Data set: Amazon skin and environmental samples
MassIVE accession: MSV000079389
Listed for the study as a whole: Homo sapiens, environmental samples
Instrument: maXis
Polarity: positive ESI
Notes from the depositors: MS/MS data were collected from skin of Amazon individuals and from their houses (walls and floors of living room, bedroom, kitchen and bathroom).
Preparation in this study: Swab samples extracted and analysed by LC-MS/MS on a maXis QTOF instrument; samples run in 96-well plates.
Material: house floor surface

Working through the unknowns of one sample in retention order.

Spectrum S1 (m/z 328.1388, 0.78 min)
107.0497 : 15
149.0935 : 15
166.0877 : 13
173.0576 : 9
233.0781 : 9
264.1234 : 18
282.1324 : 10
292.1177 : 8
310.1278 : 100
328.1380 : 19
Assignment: Likely formula C15H21NO7 ([M+H]+, ion C15H22NO7+).
Peaks:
  107.0497: C7H7O+
  264.1234: C14H18NO4+ (CH2O2 + H2O lost)
  282.1324: C14H20NO5+ (CH2O2 lost)
  292.1177: C15H18NO5+ (2 H2O lost)
  310.1278: C15H20NO6+ (H2O lost)

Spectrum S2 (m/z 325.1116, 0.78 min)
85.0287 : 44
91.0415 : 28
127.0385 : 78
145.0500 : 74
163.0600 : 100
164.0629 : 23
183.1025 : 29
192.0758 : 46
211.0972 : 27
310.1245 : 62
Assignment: Best ion formula, uncertain: C12H21O10+. A better scan would help confirm this. Some main peaks are unassigned, so the spectrum may be mixed.

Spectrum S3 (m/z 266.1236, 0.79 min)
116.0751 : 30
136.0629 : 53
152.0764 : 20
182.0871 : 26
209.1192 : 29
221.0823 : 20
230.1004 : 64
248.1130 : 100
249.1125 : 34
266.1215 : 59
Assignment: Mass differences fit H2O to 248.1130.
